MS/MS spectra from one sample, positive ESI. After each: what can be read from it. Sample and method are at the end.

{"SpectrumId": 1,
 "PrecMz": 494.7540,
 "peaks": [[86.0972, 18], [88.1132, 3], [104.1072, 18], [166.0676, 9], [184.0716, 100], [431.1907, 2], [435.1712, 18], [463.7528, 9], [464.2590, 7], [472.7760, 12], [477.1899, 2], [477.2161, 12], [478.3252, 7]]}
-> Low-mass fragments fit 104.1072 C5H14NO+, 86.0972 C5H12N+. Often a marker: 104.1072 (choline); isomers are possible. Elutes at 99 s.

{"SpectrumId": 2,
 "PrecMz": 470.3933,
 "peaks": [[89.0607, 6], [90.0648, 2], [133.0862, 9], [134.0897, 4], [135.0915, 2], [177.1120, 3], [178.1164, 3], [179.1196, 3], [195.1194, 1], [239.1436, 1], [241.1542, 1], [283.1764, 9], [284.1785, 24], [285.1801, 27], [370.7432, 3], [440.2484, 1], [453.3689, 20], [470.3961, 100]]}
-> Ion formula probably C24H54NO7+. What was isolated is the M+2 isotope of that ion. Elutes at 104 s.

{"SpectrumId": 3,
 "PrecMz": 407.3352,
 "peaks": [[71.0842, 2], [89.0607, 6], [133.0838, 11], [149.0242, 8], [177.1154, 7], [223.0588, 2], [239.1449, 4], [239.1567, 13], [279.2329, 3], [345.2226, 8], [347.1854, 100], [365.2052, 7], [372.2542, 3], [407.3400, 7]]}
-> Ion formula probably C22H47O6+. This scan alone may not settle the call. Much of the strong signal is not assigned to this ion. Elutes at 106 s.

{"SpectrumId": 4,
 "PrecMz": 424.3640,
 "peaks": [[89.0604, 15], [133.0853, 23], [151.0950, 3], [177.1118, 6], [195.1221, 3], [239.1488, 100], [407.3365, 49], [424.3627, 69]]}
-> [M+NH4]+ of C22H46O6; probably Laureth-5, CCCCCCCCCCCCOCCOCCOCCOCCOCCO or a near isomer. Likely class: Organooxygen compounds. (p = 0.78). Elutes at 107 s.
Chance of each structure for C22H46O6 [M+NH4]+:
  Laureth-5, CCCCCCCCCCCCOCCOCCOCCOCCOCCO 0.78
  CCCCCCCCCCC(C)OCCOCCOCCOCCOCCO 0.04
  not listed 0.18
Annotated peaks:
  424.3627 = C22H50NO6+ precursor
  407.3365 = C22H47O6+
  239.1488 = C10H23O6+

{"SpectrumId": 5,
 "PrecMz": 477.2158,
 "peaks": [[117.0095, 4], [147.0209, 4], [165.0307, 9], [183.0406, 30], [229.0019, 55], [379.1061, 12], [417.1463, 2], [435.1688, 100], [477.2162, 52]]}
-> Ion formula probably C22H39O7P2+. (p = 0.74). Elutes at 107 s.
Annotated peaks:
  477.2162 = C22H39O7P2+ precursor
  435.1688 = C19H33O7P2+
  379.1061 = C15H25O7P2+
  229.0019 = C5H11O6P2+
  165.0307 = C5H10O4P+

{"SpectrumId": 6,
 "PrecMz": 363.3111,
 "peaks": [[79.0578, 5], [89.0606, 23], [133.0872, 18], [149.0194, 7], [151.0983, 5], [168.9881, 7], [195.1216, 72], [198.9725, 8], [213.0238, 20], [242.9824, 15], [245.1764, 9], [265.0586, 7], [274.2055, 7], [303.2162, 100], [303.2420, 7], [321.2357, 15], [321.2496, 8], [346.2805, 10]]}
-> Ion formula probably C20H43O5+. This scan alone may not settle the call. Elutes at 109 s.

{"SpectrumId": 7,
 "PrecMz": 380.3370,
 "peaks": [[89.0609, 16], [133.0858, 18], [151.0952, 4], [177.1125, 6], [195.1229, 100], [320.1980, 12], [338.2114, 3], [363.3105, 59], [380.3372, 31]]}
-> [M+NH4]+ of C20H42O5; probably 3,6,9,12-Tetraoxatetracosan-1-ol, CCCCCCCCCCCCOCCOCCOCCOCCO or a near isomer. Likely class: Organooxygen compounds. (p = 0.79). Elutes at 109 s.
Chance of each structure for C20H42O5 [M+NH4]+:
  3,6,9,12-Tetraoxatetracosan-1-ol, CCCCCCCCCCCCOCCOCCOCCOCCO 0.79
  2-[2-[2-[2-(3-methylundecoxy)ethoxy]ethoxy]ethoxy]ethanol, CCCCCCCCC(C)CCOCCOCCOCCOCCO 0.04
  not listed 0.17
Annotated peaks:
  380.3372 = C20H46NO5+ precursor
  363.3105 = C20H43O5+
  195.1229 = C8H19O5+

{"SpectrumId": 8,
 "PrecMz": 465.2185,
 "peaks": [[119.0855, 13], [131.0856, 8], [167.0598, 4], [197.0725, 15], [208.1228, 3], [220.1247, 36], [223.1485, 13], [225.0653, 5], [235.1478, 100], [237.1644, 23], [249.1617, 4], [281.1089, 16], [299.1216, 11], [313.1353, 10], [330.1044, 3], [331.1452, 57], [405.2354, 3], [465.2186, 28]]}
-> Low-mass fragments fit 131.0856 C10H11+, 119.0855 C9H11+. Elutes at 115 s.

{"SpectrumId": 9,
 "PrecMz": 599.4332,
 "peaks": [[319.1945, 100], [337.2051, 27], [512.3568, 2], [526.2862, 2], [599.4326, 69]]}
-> Candidate ion formulas, none certain: C36H60N2O3P+, score 0.74. The first would be C36H59N2O3P as [M+H]+. Elutes at 116 s.

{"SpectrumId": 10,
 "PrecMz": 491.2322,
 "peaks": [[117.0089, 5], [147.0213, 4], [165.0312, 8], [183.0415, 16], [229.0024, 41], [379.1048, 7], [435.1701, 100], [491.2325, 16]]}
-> Ion formula probably C23H41O7P2+. Likely class: Benzene and substituted derivatives. (p = 0.59). Elutes at 117 s.
Annotated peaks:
  491.2325 = C23H41O7P2+ precursor
  435.1701 = C19H33O7P2+
  229.0024 = C5H11O6P2+
  165.0312 = C5H10O4P+
  147.0213 = C5H8O3P+

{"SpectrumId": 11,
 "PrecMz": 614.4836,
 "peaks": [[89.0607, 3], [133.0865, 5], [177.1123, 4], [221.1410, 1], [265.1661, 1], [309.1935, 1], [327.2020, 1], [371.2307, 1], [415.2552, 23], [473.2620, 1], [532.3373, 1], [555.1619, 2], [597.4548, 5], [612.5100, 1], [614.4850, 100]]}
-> Ion C31H68NO10+, likely [M+NH4]+ of C31H64O10; structure open. (p = 0.84). Elutes at 123 s.
Chance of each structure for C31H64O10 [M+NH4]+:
  CCCCCCCCCCCCCOCCOCCOCCOCCOCCOCCOCCOCCOCCO 0.05
  CCCCCCCC(CCCCC)OCCOCCOCCOCCOCCOCCOCCOCCOCCO 0.05
  CCCCCCCCCCCC(C)OCCOCCOCCOCCOCCOCCOCCOCCOCCO (in silico) 0.03
  not listed 0.87
Annotated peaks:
  614.4850 = C31H68NO10+ precursor
  597.4548 = C31H65O10+
  415.2552 = C18H39O10+
  177.1123 = C8H17O4+
  133.0865 = C6H13O3+
  89.0607 = C4H9O2+

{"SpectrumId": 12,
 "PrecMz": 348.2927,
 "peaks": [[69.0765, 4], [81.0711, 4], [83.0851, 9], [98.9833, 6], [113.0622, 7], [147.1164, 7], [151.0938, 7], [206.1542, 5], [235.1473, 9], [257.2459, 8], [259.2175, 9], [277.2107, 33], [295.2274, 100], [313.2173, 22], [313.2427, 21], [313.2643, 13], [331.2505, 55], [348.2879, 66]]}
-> Low-mass fragments fit 147.1164 C11H15+, 83.0851 C6H11+. Elutes at 124 s.

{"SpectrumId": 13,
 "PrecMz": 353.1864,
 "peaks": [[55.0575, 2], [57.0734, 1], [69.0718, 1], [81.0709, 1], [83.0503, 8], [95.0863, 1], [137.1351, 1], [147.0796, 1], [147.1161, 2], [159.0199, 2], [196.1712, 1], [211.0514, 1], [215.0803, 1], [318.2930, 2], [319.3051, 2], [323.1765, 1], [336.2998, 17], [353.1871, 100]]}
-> Low-mass fragments fit 95.0863 C7H11+, 83.0503 C5H7O+. Elutes at 125 s.

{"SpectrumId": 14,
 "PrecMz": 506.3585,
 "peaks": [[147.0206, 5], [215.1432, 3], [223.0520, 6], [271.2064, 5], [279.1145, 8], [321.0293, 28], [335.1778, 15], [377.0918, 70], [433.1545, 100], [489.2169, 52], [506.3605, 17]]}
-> Ion formula probably C26H53NO6P+. Much of the strong signal is not assigned to this ion. Elutes at 125 s.

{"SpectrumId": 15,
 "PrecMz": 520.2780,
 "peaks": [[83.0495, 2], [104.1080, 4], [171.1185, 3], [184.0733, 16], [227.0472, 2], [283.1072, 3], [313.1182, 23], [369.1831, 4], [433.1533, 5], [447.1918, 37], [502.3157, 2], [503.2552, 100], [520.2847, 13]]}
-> Candidate ion formulas, none certain: C23H43N3O8P+, score 0.27; C28H39N3NaO5+, score 0.10. Losses from the precursor: NH3 to 503.2552. Elutes at 126 s.

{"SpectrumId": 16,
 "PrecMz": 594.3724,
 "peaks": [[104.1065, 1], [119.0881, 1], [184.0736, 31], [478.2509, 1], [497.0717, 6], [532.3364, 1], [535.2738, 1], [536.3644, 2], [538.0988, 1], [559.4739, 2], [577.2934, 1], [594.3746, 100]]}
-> Ion C29H57NO9P+, likely [M+H]+ of C29H56NO9P; structure open. Likely class: Glycerophospholipids. (p = 0.77). Elutes at 126 s.
Annotated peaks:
  594.3746 = C29H57NO9P+ precursor
  184.0736 = C5H15NO4P+

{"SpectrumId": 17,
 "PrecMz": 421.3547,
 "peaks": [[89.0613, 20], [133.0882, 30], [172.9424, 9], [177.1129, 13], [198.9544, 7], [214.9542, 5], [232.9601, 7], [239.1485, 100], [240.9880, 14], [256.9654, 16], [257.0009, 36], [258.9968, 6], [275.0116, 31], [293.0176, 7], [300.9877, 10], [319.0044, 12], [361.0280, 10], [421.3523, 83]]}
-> Ion formula probably C23H49O6+. This scan alone may not settle the call. Elutes at 127 s.

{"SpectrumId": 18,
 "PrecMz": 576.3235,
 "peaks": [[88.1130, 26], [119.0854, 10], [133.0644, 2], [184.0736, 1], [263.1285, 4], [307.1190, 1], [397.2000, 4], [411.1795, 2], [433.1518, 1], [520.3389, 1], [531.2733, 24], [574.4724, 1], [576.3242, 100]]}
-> Candidate ion formulas, none certain: C26H52NNaO9P+, score 0.35. Low-mass fragments fit 119.0854 C9H11+, 88.1130 C5H14N+. Elutes at 128 s.

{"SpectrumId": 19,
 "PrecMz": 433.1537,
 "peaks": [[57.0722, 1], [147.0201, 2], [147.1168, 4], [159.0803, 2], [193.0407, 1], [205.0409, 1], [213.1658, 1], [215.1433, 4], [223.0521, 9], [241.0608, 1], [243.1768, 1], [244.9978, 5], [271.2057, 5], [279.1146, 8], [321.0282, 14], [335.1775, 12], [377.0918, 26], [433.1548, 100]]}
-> Candidate ion formulas, none certain: C24H27NaO4P+, score 0.10. Losses from the precursor: C4H8 to 377.0918, H3PO4 to 335.1775. Low-mass fragments fit 147.1168 C11H15+. Elutes at 129 s.

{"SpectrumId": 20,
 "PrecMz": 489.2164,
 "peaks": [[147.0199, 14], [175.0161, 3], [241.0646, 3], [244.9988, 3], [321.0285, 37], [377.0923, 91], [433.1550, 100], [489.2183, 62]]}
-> Ion formula probably C23H39O7P2+. This ion alone may not settle the call. (p = 0.55). Elutes at 130 s.
Annotated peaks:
  489.2183 = C23H39O7P2+ precursor
  433.1550 = C19H31O7P2+
  377.0923 = C15H23O7P2+
  321.0285 = C11H15O7P2+
  147.0199 = C5H8O3P+

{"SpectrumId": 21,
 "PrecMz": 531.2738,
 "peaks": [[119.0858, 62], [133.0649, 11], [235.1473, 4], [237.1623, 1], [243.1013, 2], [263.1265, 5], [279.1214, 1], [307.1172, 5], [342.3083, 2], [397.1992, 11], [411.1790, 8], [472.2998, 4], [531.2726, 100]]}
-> Ion formula probably C33H39O6+. This ion alone may not settle the call. (p = 0.81). Elutes at 131 s.
Annotated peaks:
  531.2726 = C33H39O6+ precursor
  411.1790 = C24H27O6+
  307.1172 = C16H19O6+
  235.1473 = C18H19+
  133.0649 = C9H9O+
  119.0858 = C9H11+

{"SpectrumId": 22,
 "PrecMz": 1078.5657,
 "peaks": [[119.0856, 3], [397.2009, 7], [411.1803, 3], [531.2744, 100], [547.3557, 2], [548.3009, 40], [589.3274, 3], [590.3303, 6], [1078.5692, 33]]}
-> Ion formula probably C66H80NO12+. This ion alone may not settle the call. Much of the strong signal is not assigned to this ion. Elutes at 131 s.

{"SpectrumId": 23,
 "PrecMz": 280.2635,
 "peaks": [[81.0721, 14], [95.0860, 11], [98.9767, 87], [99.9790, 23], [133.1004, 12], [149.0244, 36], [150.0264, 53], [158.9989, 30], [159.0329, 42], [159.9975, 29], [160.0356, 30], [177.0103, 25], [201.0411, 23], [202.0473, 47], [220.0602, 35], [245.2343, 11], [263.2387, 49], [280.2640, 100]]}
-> Composition C18H34NO+; not identified further. This scan alone may not settle the call. Much of the strong signal is not assigned to this ion. Elutes at 132 s.

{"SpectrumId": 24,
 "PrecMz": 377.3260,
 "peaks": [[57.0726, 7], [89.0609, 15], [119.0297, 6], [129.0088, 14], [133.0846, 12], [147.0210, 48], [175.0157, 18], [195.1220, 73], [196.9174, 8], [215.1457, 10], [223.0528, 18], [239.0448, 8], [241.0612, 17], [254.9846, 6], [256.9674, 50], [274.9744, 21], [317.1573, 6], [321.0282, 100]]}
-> Ion formula probably C21H45O5+. Elutes at 132 s.

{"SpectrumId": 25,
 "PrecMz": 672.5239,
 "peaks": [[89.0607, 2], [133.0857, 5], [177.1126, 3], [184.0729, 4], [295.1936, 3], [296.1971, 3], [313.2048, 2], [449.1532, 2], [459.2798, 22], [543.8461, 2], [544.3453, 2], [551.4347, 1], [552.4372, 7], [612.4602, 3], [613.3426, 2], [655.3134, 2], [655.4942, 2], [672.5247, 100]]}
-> Ion C34H74NO11+, likely [M+NH4]+ of C34H70O11; structure open. Likely class: Organooxygen compounds. (p = 0.83). Elutes at 133 s.
Chance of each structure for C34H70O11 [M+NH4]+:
  CCCCCCCCCCCCCCOCCOCCOCCOCCOCCOCCOCCOCCOCCOCCO 0.35
  CCCCCCCCCCCCC(C)OCCOCCOCCOCCOCCOCCOCCOCCOCCOCCO (in silico) 0.05
  not listed 0.60
Annotated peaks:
  672.5247 = C34H74NO11+ precursor
  552.4372 = C33H60O6+•
  459.2798 = C20H43O11+
  296.1971 = C17H28O4+•
  295.1936 = C20H25NO+•
  184.0729 = C9H12O4+•
  177.1126 = C8H17O4+
  133.0857 = C6H13O3+
  89.0607 = C4H9O2+

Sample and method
Organism: Rattus norvegicus
Sample metadata: treatment: caloric restriction 40%; feeding state: Fed; time: 52 weeks of diet; genotype: low capacity runner; method: reversed phase LC-QTOF; material: plasma
Project: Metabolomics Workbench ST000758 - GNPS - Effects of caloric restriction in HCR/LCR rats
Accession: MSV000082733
